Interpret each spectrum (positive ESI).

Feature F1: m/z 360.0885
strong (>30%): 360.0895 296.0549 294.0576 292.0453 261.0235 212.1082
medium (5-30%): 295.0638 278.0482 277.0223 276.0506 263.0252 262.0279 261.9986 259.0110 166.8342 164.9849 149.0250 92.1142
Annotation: Tentative formulas, best first: C18H18NO5S+ (score 0.38, explains 87%). Retention time: 224 s.

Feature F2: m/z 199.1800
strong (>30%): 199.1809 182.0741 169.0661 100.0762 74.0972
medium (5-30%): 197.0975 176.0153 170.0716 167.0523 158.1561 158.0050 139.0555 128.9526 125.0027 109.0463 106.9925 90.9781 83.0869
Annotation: The ion is C11H23N2O+. This scan alone may not settle the call. Some main peaks are unassigned, so the spectrum may be mixed. Retention time: 226 s.

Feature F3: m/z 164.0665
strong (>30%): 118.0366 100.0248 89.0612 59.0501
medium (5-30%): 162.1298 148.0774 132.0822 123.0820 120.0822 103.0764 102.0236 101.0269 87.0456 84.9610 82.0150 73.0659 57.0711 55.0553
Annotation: Reads as magnesium adduct ion (MgC6H10N3O+). This scan alone may not settle the call. Retention time: 226 s.

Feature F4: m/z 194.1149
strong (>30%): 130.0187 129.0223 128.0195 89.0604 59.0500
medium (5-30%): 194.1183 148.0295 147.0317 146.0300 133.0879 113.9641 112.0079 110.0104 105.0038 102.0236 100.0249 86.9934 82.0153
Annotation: The ion is C9H17NNaO2+. Another ion of the same compound would help confirm this. Some main peaks are unassigned, so the spectrum may be mixed. Retention time: 226 s.

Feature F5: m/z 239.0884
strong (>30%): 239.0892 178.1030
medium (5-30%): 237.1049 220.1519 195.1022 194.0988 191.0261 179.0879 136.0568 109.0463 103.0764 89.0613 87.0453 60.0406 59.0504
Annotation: The ion is C10H16NaO5+. Another ion of the same compound would help confirm this. Retention time: 226 s.

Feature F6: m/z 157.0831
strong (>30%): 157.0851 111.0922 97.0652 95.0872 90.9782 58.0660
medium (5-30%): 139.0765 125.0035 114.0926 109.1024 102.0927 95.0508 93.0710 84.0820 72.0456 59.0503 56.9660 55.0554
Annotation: Fragments with one fitting formula: 111.0922 C6H11N2+, 59.0503 C3H7O+. Retention time: 227 s.

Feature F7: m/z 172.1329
strong (>30%): 109.1017 [C8H13+ (CH5NO2 lost)] 89.0716 72.0452 [C3H6NO+] 67.0551 [C5H7+]
medium (5-30%): 170.0985 155.1081 [C9H15O2+ (NH3 lost)] 153.0927 135.0821 125.0975 [C8H13O+ (CH5NO lost)] 111.0817 [C7H11O+ (C2H7NO lost)] 95.0871 [C7H11+ (C2H7NO2 lost)] 88.9540 83.0861 [C6H11+ (C3H7NO2 lost)] 55.0554 [C4H7+]
weak (<5%): 148.0191 137.0970 [C9H13O+ (H2O + NH3 lost)] 93.0711 [C7H9+ (C2H9NO2 lost)] 59.0504
Annotation: The ion is C9H18NO2+. Retention time: 227 s.

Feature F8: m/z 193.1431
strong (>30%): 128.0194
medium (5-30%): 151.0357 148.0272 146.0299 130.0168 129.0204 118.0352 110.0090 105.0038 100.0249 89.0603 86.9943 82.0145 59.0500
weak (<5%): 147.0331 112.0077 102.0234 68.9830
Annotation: Tentative composition C12H18NO+. The selected precursor is its M+1 isotope peak. Retention time: 227 s.

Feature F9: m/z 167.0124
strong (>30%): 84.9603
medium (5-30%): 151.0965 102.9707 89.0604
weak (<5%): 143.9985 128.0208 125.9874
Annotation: Reads as inorganic or metal-containing ion. Retention time: 228 s.

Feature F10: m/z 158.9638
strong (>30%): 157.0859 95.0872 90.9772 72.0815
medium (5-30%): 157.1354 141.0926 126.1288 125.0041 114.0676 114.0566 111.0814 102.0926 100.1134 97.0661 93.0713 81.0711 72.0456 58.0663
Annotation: Unknown. Retention time: 229 s.

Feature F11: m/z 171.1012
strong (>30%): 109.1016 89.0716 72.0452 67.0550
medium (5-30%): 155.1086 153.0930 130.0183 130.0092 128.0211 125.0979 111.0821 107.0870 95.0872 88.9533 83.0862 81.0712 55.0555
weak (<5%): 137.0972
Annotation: The ion is C9H15O3+. Another ion of the same compound would help confirm this. Retention time: 229 s.

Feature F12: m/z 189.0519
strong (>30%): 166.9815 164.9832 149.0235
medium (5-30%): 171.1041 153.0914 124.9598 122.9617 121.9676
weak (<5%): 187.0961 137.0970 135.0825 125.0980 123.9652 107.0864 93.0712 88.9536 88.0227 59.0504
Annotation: Tentative composition C6H14KO4+. Another ion of the same compound would help confirm this. Some main peaks are unassigned, so the spectrum may be mixed. Retention time: 230 s.

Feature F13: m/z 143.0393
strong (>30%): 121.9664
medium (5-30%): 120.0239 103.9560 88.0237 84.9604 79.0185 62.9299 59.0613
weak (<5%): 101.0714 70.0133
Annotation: No confident match or formula. Retention time: 230 s.

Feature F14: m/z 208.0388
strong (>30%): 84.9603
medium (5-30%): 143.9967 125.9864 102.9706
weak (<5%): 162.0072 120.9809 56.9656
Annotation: Reads as calcium adduct ion (CaC7H10N3O2+). Retention time: 231 s.

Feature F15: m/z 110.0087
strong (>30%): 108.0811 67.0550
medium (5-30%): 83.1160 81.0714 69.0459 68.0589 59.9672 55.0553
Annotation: Not annotated. Retention time: 231 s.

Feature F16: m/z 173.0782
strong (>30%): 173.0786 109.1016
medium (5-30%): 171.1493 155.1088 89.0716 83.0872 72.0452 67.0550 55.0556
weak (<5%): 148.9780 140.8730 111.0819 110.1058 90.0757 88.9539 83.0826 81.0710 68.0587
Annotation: Tentative composition C6H14NaO4+. The call may need more than this one scan. Retention time: 231 s.

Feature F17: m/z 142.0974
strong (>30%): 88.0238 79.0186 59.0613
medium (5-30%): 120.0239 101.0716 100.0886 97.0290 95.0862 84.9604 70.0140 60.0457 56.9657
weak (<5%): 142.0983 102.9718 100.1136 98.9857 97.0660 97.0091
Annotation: Likely formula C6H11N3O ([M+H]+, ion C6H12N3O+). Some main peaks are unassigned, so the spectrum may be mixed. Retention time: 231 s.

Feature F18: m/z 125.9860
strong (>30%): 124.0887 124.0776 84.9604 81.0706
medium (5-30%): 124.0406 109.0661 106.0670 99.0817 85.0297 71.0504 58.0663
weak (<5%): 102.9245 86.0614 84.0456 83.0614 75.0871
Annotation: Unassigned. Retention time: 232 s.

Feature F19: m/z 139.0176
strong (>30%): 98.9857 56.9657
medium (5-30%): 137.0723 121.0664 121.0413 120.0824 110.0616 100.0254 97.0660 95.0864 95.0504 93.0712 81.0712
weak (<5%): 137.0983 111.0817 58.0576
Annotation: Reads as calcium adduct ion (CaC4H7N2O+). This scan alone may not settle the call. Retention time: 232 s.

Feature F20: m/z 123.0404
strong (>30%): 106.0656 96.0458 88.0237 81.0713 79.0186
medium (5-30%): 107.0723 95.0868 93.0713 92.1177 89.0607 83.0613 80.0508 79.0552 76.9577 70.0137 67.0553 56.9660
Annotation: Not annotated. Retention time: 235 s.

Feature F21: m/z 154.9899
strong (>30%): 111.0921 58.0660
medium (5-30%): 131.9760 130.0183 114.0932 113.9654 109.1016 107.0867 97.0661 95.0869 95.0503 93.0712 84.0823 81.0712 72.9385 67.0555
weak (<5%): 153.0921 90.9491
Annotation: Not annotated. Retention time: 235 s.

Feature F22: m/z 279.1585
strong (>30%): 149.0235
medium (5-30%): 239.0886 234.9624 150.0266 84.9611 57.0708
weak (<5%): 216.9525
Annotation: Tentative formulas, best first: C16H23O4+ (score 0.63, explains 50%). The first would be C16H22O4 as [M+H]+. If C16H23O4+: peaks explained: 149.0235 C8H5O3+, 57.0708 C4H9+. Retention time: 236 s.

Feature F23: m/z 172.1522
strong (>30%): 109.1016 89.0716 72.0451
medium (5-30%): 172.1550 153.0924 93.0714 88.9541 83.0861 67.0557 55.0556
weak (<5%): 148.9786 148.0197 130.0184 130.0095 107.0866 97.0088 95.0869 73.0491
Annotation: Likely formula C9H18N2O ([M+H]+, ion C9H19N2O+). The selected precursor is its M+1 isotope peak. Retention time: 236 s.

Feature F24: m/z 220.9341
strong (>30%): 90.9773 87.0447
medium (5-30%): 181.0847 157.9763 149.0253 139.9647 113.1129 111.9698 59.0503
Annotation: No annotation. Retention time: 238 s.

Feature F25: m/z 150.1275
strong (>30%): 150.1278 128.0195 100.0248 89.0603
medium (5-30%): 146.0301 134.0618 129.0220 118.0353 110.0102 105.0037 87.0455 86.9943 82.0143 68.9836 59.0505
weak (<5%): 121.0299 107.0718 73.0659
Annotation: Tentative composition C10H16N+. The call may need more than this one scan. Some main peaks are unassigned, so the spectrum may be mixed. Retention time: 238 s.

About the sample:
Source given for the study: Law enforcement seizures, Powder
Study design: Forty-two seized new psychoactive substance powders were dissolved in methanol and analysed by LC-HRMS to test spectrum-based screening against a crowd-sourced consensus fragment library. Each sample is a different compound, so there are no experimental groups to compare.
Material: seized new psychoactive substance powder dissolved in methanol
Extract: methanol
Project: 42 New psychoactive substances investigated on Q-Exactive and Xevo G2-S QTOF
